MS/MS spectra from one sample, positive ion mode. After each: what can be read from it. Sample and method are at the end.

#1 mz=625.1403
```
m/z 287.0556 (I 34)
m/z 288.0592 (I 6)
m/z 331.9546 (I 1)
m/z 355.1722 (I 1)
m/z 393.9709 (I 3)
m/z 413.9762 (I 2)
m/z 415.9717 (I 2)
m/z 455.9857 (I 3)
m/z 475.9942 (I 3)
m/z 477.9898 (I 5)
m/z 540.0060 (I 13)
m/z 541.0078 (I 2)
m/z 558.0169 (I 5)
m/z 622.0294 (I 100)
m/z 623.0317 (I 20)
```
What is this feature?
Ion C27H29O17+, likely [M+H]+ of C27H28O17; structure open. Much of the strong signal is not assigned to this ion. It comes off at 3.6 min.

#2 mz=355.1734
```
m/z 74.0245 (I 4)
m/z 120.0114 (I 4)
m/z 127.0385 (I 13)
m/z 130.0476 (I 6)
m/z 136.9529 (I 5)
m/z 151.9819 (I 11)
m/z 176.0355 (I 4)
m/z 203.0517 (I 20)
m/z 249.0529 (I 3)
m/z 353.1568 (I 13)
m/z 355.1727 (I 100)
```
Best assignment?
Best ion formula, uncertain: C16H28NaO7+. A better scan would help confirm this. It comes off at 3.7 min.

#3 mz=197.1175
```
m/z 91.0556 (I 25)
m/z 93.0713 (I 10)
m/z 95.0476 (I 5)
m/z 105.0709 (I 69)
m/z 106.0744 (I 6)
m/z 107.0859 (I 60) (C8H11+ (C3H6O3 lost))
m/z 109.1012 (I 10) (C8H13+ (C3H4O3 lost))
m/z 115.0546 (I 7) (C9H7+ (C2H10O3 lost))
m/z 117.0707 (I 7) (C9H9+ (C2H8O3 lost))
m/z 118.0767 (I 12)
m/z 119.0510 (I 15)
m/z 119.0850 (I 12) (C9H11+ (C2H6O3 lost))
m/z 131.0466 (I 6)
m/z 131.0855 (I 14) (C10H11+ (CH6O3 lost))
m/z 133.1005 (I 100) (C10H13+ (CH2O2 + H2O lost))
m/z 134.1050 (I 16)
m/z 135.1169 (I 12) (C10H15+ (CH2O3 lost))
m/z 138.0657 (I 13)
m/z 143.0894 (I 7)
m/z 151.1134 (I 6)
m/z 161.0976 (I 15)
m/z 179.1064 (I 27) (C11H15O2+ (H2O lost))
```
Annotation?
[M+H]+ of C11H16O3; best candidate, uncertain: Loliolide, CC1(C)CC(O)CC2(C)OC(=O)C=C12. A better scan would help confirm this. It comes off at 3.7 min.
Structure candidates for C11H16O3 [M+H]+, most likely first: 61% Loliolide, CC1(C)CC(O)CC2(C)OC(=O)C=C12; 5% CC1(C)CC2=CC(=O)OC2C(C)(O)C1; 34% none of these

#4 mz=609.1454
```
m/z 271.0602 (I 100) (C15H11O5+)
m/z 272.0639 (I 16)
m/z 273.0667 (I 2)
m/z 303.0507 (I 4)
```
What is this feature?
Best ion formula, uncertain: C27H29O16+. It comes off at 3.8 min.

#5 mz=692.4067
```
m/z 84.0792 (I 4)
m/z 89.0608 (I 11)
m/z 111.0428 (I 7)
m/z 133.0858 (I 21) (C6H13O3+)
m/z 155.0681 (I 6)
m/z 177.1103 (I 9)
m/z 271.0597 (I 100) (C15H11O5+)
m/z 272.0653 (I 15)
m/z 287.0602 (I 4)
m/z 288.1306 (I 4)
m/z 420.1932 (I 9)
m/z 675.3770 (I 9)
m/z 690.2401 (I 27)
```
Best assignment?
Ion C30H62NO16+, likely [M+NH4]+ of C30H58O16; structure open. A better scan would help confirm this. It comes off at 4.0 min.
Structure candidates for C30H58O16 [M+NH4]+, most likely first: 7% OCCOCCOCCOCCOCCOCCOC1COC2C(OCCOCCOCCOCCOCCOCCO)COC12 (in silico); 3% O=C(O)CCCCC(=O)OCCOCCOCCOCCOCCOCCOCCOCCOCCOCCOCCOCCO; 3% O=C(CCCCC(=O)OCCOCCOCCOCCOCCOCCO)OCCOCCOCCOCCOCCOCCO (in silico); 87% none of these

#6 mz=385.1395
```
m/z 118.0635 (I 1)
m/z 120.0804 (I 29) (C8H10N+)
m/z 121.0857 (I 2)
m/z 132.0753 (I 1)
m/z 133.0550 (I 1)
m/z 136.0773 (I 1)
m/z 146.0592 (I 7) (C9H8NO+)
m/z 147.0674 (I 7)
m/z 148.0760 (I 15) (C9H10NO+)
m/z 149.0771 (I 2)
m/z 164.0723 (I 4)
m/z 166.0853 (I 5) (C9H12NO2+)
m/z 192.0657 (I 100) (C10H10NO3+)
m/z 193.0692 (I 9)
m/z 194.0727 (I 1)
m/z 232.0965 (I 2)
m/z 339.1354 (I 2)
m/z 382.1854 (I 2)
m/z 382.6898 (I 3)
```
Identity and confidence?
Best ion formula, uncertain: C20H21N2O6+. Likely class: Carboxylic acids and derivatives. It comes off at 4.0 min.

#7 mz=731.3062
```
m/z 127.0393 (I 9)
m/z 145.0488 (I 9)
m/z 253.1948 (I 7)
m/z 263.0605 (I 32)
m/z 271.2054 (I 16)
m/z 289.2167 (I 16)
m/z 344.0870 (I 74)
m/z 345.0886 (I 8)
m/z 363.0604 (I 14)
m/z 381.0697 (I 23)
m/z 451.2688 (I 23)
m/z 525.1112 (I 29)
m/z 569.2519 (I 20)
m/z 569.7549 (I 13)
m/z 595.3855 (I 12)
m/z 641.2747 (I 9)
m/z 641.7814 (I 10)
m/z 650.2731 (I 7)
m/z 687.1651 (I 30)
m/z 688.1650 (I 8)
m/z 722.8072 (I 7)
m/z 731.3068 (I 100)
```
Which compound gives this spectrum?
Neutral losses: C6H10O5 to 569.2519. By mass alone: 127.0393 C6H7O3+. It comes off at 4.2 min.

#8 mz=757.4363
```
m/z 91.0404 (I 3)
m/z 109.0637 (I 3)
m/z 115.0749 (I 6) (C6H11O2+)
m/z 127.0383 (I 6) (C6H7O3+)
m/z 145.0492 (I 9) (C6H9O4+)
m/z 161.1323 (I 11) (C12H17+)
m/z 167.1070 (I 9) (C10H15O2+)
m/z 253.1957 (I 26) (C19H25+)
m/z 254.1981 (I 5)
m/z 271.2063 (I 45) (C19H27O+)
m/z 272.2106 (I 13)
m/z 289.2164 (I 54) (C19H29O2+)
m/z 290.2198 (I 12)
m/z 301.2532 (I 4) (C21H33O+)
m/z 397.3140 (I 3)
m/z 433.3321 (I 5) (C27H45O4+)
m/z 451.2688 (I 100) (C25H39O7+)
m/z 452.2735 (I 29)
m/z 453.2781 (I 6)
m/z 595.3847 (I 46) (C33H55O9+)
m/z 596.3904 (I 16)
m/z 757.4392 (I 27) (C39H65O14+ precursor)
```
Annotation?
Tentatively CC1CCC2(OC1)OC1CC3C4CC(OC5OC(CO)C(OC6OC(CO)C(O)C(O)C6O)C(O)C5O)C5CC(O)CCC5(C)C4CCC3(C)C1C2C or a related isomer (C39H64O14, [M+H]+). Likely class: Steroids and steroid derivatives. It comes off at 4.2 min.

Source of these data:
Source given for the study: food metagenome
MS platform: maXis
Sample metadata: material: spice_mix_indian; method: C18 reverse phase UHPLC, ESI positive, Bruker maXis impact HD; extract: ethanol-water (19:1); food category: food_source_plant; setting: solid material, frozen
Study: GFOP - Food - Beverage - Data set 1
